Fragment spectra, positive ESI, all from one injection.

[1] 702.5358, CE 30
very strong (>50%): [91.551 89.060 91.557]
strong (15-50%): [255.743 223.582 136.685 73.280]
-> Tentative composition C35H76NO12+. A better scan would help confirm this. Some main peaks are unassigned, so the spectrum may be mixed. Elutes at 1.6 min.

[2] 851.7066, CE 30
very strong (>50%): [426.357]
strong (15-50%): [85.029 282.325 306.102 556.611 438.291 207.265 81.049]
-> Tentative composition C50H95N2O8+. Another ion of the same compound would help confirm this. Elutes at 1.4 min.

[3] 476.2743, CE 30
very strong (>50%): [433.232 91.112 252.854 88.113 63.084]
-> Tentative composition C21H44NNaO7P+. Some main peaks are unassigned, so the spectrum may be mixed. The spectrum may be mixed. Elutes at 1.5 min.

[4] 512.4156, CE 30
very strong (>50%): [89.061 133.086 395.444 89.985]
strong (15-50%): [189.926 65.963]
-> Tentative composition C26H58NO8+. Some main peaks are unassigned, so the spectrum may be mixed. Elutes at 1.4 min.

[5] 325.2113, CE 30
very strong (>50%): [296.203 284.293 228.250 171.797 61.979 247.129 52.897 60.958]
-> Tentative composition C20H30NaO2+. Another ion of the same compound would help confirm this. Some main peaks are unassigned, so the spectrum may be mixed. Elutes at 1.6 min.

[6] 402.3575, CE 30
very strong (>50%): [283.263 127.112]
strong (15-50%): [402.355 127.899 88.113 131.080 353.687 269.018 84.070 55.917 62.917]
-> Tentative composition C23H48NO4+. A better scan would help confirm this. The spectrum may be mixed. Elutes at 1.6 min.

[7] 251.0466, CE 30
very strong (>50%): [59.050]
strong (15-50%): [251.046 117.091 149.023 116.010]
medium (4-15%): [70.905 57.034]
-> Unknown. The spectrum may be mixed. Elutes at 1.6 min.

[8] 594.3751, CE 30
very strong (>50%): [184.073 [C5H15NO4P+]]
medium (4-15%): [198.852 451.128 86.097 [C5H12N+] 455.461 296.163 [C12H27NO5P+]]
weak (<4%): [381.146 106.903 171.886]
-> Tentatively the lipid PC 21:1;O (C29H56NO9P, [M+H]+). (p = 0.51). Elutes at 1.5 min.

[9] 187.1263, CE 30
very strong (>50%): [88.022 [C3H6NS+ loss of C6H13N] 187.127 [C9H19N2S+ (precursor)]]
strong (15-50%): [127.076 104.993]
medium (4-15%): [92.014]
-> [M+H]+ of C9H18N2S; best candidate, uncertain: 3-cyclohexyl-1,1-dimethylthiourea, CN(C)C(=S)NC1CCCCC1. A better scan would help confirm this. (p = 0.66). Elutes at 1.6 min.
Chance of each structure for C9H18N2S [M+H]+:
- 3-cyclohexyl-1,1-dimethylthiourea, CN(C)C(=S)NC1CCCCC1 (66%)
- something else (34%)

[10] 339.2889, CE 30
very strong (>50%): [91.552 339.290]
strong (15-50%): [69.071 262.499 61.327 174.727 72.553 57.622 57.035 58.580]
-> The ion is C21H39O3+. A better scan would help confirm this. Some main peaks are unassigned, so the spectrum may be mixed. Elutes at 1.5 min.

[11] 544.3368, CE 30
very strong (>50%): [104.108 [C5H14NO+] 485.263]
medium (4-15%): [86.097 [C5H12N+] 297.795 121.878 74.000 81.988]
-> C26H52NNaO7P+; most likely C26H52NO7P as [M+Na]+. No structure assigned. Likely class: Glycerophospholipids. A better scan would help confirm this. (p = 0.91). Elutes at 1.5 min.

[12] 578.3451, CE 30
very strong (>50%): [437.326 [C26H45O5+]]
strong (15-50%): [184.074 [C5H15NO4P+] 202.810 58.973]
-> Tentative composition C28H53NO9P+. Likely class: Glycerophospholipids. (p = 0.85). Elutes at 1.6 min.

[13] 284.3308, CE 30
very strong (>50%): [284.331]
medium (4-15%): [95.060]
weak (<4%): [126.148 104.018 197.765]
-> Tentative composition C19H42N+. Elutes at 1.5 min.

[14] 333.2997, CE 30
very strong (>50%): [71.086 [C5H11+] 195.150 318.328 89.060 57.071 [C4H9+]]
-> [M+H]+ of C19H40O4; a weak lead is 2-[2-(2-tridecoxyethoxy)ethoxy]ethanol, CCCCCCCCCCCCCOCCOCCOCCO or something close to it. (p = 0.69). Elutes at 1.6 min.
Chance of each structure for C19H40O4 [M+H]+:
- 2-[2-(2-tridecoxyethoxy)ethoxy]ethanol, CCCCCCCCCCCCCOCCOCCOCCO (69%)
- something else (31%)

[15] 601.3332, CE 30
very strong (>50%): [341.305 [C21H41O3+]]
strong (15-50%): [155.011 [C3H8O5P+]]
medium (4-15%): [473.971 98.984 [H4O4P+] 311.915 542.702 57.071 [C4H9+] 487.065 550.971]
-> Probably LPI 18:0, C27H53O12P, as [M+H]+. (p = 0.81). Elutes at 1.5 min.

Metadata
Organism or sample type: Homo sapiens
MS platform: Thermo Q Exactive Orbitrap
Study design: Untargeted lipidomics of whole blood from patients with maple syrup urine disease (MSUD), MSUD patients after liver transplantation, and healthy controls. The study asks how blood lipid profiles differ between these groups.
Material: whole blood
Clinical group: MSUD after liver transplant
Method: reversed-phase C18, positive mode
Extract: methanol
This injection: sample source: Whole blood
Study: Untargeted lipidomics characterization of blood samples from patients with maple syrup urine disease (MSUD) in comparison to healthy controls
